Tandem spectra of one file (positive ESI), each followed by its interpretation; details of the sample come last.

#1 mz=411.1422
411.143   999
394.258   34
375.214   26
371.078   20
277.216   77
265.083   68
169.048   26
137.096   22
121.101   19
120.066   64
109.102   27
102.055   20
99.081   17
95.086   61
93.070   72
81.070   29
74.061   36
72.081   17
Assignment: Likely formula C21H24O7 ([M+Na]+, ion C21H24NaO7+). Elutes at 16.2 min.

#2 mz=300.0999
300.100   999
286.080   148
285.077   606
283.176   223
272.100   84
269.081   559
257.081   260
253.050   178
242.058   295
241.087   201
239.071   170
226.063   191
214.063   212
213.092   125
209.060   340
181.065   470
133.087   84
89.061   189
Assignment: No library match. No formula scored well. Small ions: 133.087 C6H13O3+, 89.061 C4H9O2+. Elutes at 16.3 min.

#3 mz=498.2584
498.259   999 <C25H37N3NaO6+ precursor>
386.178   106
385.174   436 <C19H26N2NaO5+>
368.169   12
367.164   55 <C19H24N2NaO4+>
366.199   13
350.171   14
339.170   11
315.139   8
314.137   50
296.126   51 <C13H18N3O5+>
268.131   10
253.117   143 <C10H18N2NaO4+>
237.086   15
196.074   8
182.080   34 <C7H13NNaO3+>
163.085   10
112.038   76 <C3H7NNaO2+>
Assignment: Likely formula C25H37N3O6 ([M+Na]+, ion C25H37N3NaO6+). Elutes at 16.3 min.

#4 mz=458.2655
440.256   10
414.137   11
327.170   30
257.138   82
256.134   417 <C16H18NO2+>
229.142   11
228.139   123 <C15H18NO+>
203.141   42 <C9H19N2O3+>
158.069   129
157.065   999 <C11H9O+>
132.103   35
129.071   124 <C10H9+>
128.062   29
111.045   21
86.097   91 <C5H12N+>
72.082   54 <C4H10N+>
Assignment: Likely formula C25H35N3O5 ([M+H]+, ion C25H36N3O5+). Elutes at 16.3 min.

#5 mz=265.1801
265.180   999 <C16H25O3+ precursor>
248.169   256
247.169   699
220.170   154
205.159   498 <C14H21O+>
159.068   142
145.101   127 <C11H13+>
123.081   143 <C8H11O+>
121.102   148 <C9H13+>
119.086   135 <C9H11+>
109.102   161 <C8H13+>
107.086   363 <C8H11+>
105.070   129 <C8H9+>
95.086   335 <C7H11+>
93.071   266 <C7H9+>
81.071   553 <C6H9+>
69.071   140 <C5H9+>
67.055   334 <C5H7+>
Assignment: The ion is C16H25O3+. Elutes at 16.3 min.

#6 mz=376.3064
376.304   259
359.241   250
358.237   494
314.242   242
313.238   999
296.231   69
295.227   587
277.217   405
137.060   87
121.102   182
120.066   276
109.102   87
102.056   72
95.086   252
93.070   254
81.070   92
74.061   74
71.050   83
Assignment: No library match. No formula scored well. Small ions: 121.102 C9H13+, 120.066 C4H10NO3+, 109.102 C8H13+, 102.056 C4H8NO2+, 95.086 C7H11+, 93.070 C7H9+, 81.070 C6H9+, 74.061 C3H8NO+, 71.050 C4H7O+. Elutes at 16.3 min.

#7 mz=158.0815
158.082   764 <C7H12NO3+ precursor>
141.019   108
140.071   301 <C7H10NO2+>
131.086   999
117.070   698
116.071   171 <C5H10NO2+>
112.076   391 <C6H10NO+>
105.071   225
102.092   149 <C5H12NO+>
100.076   137 <C5H10NO+>
98.061   296 <C5H8NO+>
95.050   237 <C6H7O+>
91.055   262
84.082   204 <C5H10N+>
81.071   85 <C6H9+>
72.045   257 <C3H6NO+>
70.066   202 <C4H8N+>
67.055   174 <C5H7+>
Assignment: Likely formula C7H11NO3 ([M+H]+, ion C7H12NO3+). Elutes at 16.3 min.

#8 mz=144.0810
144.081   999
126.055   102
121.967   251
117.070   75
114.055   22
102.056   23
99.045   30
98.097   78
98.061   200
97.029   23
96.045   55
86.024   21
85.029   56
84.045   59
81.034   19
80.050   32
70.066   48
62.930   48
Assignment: Tentative composition C10H10N+. Elutes at 16.3 min.

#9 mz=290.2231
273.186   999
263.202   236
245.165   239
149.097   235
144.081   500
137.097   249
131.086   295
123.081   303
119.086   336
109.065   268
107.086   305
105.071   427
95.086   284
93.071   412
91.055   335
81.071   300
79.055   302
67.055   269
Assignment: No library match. Formula candidates: C17H28N3O+ 0.41. Losses from the precursor: C2H7N to 245.165. Small ions: 149.097 C10H13O+, 144.081 C10H10N+, 137.097 C9H13O+, 131.086 C10H11+, 123.081 C8H11O+, 119.086 C9H11+, 109.065 C7H9O+, 107.086 C8H11+, 105.071 C8H9+, 95.086 C7H11+, 93.071 C7H9+, 91.055 C7H7+, 81.071 C6H9+, 79.055 C6H7+. Elutes at 16.3 min.

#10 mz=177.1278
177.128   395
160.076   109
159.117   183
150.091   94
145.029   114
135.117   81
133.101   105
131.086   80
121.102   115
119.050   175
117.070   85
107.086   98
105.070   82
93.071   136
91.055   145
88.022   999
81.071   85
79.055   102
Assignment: The ion is C12H17O+. Elutes at 16.3 min.

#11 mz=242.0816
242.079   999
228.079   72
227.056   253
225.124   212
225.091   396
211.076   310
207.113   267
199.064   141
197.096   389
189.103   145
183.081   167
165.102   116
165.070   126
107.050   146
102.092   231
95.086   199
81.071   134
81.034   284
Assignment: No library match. No formula scored well. Small ions: 107.050 C7H7O+, 102.092 C5H12NO+, 81.034 C5H5O+. Elutes at 16.3 min.

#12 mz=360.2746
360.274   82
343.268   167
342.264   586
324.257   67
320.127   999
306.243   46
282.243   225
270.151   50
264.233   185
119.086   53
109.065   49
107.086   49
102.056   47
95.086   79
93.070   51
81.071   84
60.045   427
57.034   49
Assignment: Likely formula C19H37NO5 ([M+H]+, ion C19H38NO5+). Elutes at 16.3 min.

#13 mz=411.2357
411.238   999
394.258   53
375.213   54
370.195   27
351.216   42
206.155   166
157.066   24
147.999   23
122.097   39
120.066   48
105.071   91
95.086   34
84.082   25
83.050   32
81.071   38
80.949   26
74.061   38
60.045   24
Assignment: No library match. No formula scored well. Losses from the precursor: C2H4O2 to 351.216. Small ions: 122.097 C8H12N+, 120.066 C4H10NO3+, 105.071 C8H9+, 95.086 C7H11+, 84.082 C5H10N+, 83.050 C5H7O+, 81.071 C6H9+, 74.061 C3H8NO+. Elutes at 16.3 min.

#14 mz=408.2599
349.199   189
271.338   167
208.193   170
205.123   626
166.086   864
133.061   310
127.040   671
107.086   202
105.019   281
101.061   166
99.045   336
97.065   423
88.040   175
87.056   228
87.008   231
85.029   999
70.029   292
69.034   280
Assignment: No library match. No formula scored well. Small ions: 127.040 C6H7O3+, 107.086 C8H11+, 105.019 C3H5O4+, 101.061 C5H9O2+, 99.045 C5H7O2+, 97.065 C6H9O+, 88.040 C3H6NO2+, 87.008 C3H3O3+, 85.029 C4H5O2+, 70.029 C3H4NO+, 69.034 C4H5O+. Elutes at 16.3 min.

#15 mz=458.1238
458.123   61 <C26H20NO7+ precursor>
385.127   351
384.124   999 <C24H18NO4+>
369.100   129
353.104   53 <C20H17O6+>
352.095   49
338.117   97
324.103   62 <C22H14NO2+>
256.134   393
252.079   246 <C16H12O3+•>
251.071   124 <C16H11O3+>
228.139   148
157.065   891 <C11H9O+>
132.045   256 <C8H6NO+>
129.071   44 <C10H9+>
111.044   53 <C6H7O2+>
86.097   64
72.082   44
Assignment: Tentative composition C26H20NO7+. Elutes at 16.4 min.

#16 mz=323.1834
323.184   999 <C16H28NaO5+ precursor>
306.208   114
305.175   86 <C16H26NaO4+>
287.166   17
133.102   17 <C10H13+>
121.102   59 <C9H13+>
109.102   19 <C8H13+>
107.086   22 <C8H11+>
102.055   54
101.061   26 <C5H9O2+>
95.086   31 <C7H11+>
93.071   24 <C7H9+>
87.045   192 <C4H7O2+>
81.071   30 <C6H9+>
79.055   19 <C6H7+>
69.071   22 <C5H9+>
67.055   29 <C5H7+>
59.050   30 <C3H7O+>
Assignment: Tentative composition C16H28NaO5+. Elutes at 16.4 min.

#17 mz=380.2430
380.244   999 <C21H34NO5+ precursor>
363.239   117
362.234   296 <C21H32NO4+>
275.202   294 <C18H27O2+>
147.117   111 <C11H15+>
145.101   104 <C11H13+>
133.102   109 <C10H13+>
119.086   138 <C9H11+>
109.066   298 <C7H9O+>
107.086   195 <C8H11+>
106.051   671 <C3H8NO3+>
105.071   144 <C8H9+>
95.086   116 <C7H11+>
93.071   198 <C7H9+>
81.071   414 <C6H9+>
79.055   167 <C6H7+>
67.055   137 <C5H7+>
60.045   420 <C2H6NO+>
Assignment: Tentative composition C21H34NO5+. Elutes at 16.4 min.

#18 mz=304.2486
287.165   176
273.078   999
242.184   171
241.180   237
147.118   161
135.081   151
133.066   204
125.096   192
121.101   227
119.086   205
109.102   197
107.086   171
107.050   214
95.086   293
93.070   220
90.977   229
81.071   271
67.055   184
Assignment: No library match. No formula scored well. Small ions: 95.086 C7H11+, 93.070 C7H9+, 81.071 C6H9+. Elutes at 16.4 min.

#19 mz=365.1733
365.175   999 <C18H30KO5+ precursor>
348.254   24
347.184   11
277.218   20
250.113   171 <C16H19K+•>
194.050   24 <C12H11K+•>
182.050   239 <C11H11K+•>
117.055   12 <C5H9O3+>
109.102   11 <C8H13+>
106.051   23
105.071   19 <C8H9+>
95.087   16 <C7H11+>
93.070   20 <C7H9+>
90.055   46
81.071   15 <C6H9+>
79.055   14 <C6H7+>
69.071   12 <C5H9+>
67.055   14 <C5H7+>
Assignment: Tentative composition C18H30KO5+. Another ion of the same compound would help confirm this. Elutes at 16.4 min.

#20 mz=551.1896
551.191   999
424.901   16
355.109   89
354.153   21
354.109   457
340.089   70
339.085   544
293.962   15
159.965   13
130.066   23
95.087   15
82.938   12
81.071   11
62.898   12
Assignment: Likely formula C28H32O10 ([M+Na]+, ion C28H32NaO10+). Elutes at 16.4 min.

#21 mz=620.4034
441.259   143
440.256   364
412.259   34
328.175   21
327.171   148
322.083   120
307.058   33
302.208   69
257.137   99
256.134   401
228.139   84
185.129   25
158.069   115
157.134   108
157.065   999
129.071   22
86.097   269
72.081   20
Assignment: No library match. No formula scored well. Small ions: 157.134 C8H17N2O+, 157.065 C11H9O+, 86.097 C5H12N+. Elutes at 16.4 min.

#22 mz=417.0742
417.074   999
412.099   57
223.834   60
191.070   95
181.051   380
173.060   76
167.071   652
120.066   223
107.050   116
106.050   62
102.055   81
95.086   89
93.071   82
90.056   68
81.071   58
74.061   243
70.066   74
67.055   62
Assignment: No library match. No formula scored well. Small ions: 120.066 C4H10NO3+, 107.050 C7H7O+, 102.055 C4H8NO2+, 95.086 C7H11+, 93.071 C7H9+, 81.071 C6H9+, 74.061 C3H8NO+, 70.066 C4H8N+, 67.055 C5H7+. Elutes at 16.4 min.

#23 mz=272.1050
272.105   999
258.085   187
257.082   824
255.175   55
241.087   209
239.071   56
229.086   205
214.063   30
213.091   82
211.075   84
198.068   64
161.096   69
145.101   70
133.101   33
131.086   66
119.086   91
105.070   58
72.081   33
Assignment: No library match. No formula scored well. Small ions: 131.086 C10H11+, 119.086 C9H11+, 105.070 C8H9+. Elutes at 16.4 min.

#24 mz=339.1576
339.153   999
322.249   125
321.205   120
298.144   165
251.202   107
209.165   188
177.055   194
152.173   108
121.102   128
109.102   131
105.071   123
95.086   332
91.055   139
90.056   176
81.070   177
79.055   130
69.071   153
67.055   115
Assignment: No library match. No formula scored well. Small ions: 121.102 C9H13+, 109.102 C8H13+, 105.071 C8H9+, 95.086 C7H11+, 91.055 C7H7+, 90.056 C3H8NO2+, 81.070 C6H9+, 79.055 C6H7+, 69.071 C5H9+. Elutes at 16.4 min.

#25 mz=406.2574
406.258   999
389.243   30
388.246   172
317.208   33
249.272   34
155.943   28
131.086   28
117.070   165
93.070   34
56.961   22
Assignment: Tentative composition C21H37NNaO5+. Elutes at 16.4 min.

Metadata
Species: Cyrtopodium glutiniferum
MS platform: Q Exactive Plus
Preparation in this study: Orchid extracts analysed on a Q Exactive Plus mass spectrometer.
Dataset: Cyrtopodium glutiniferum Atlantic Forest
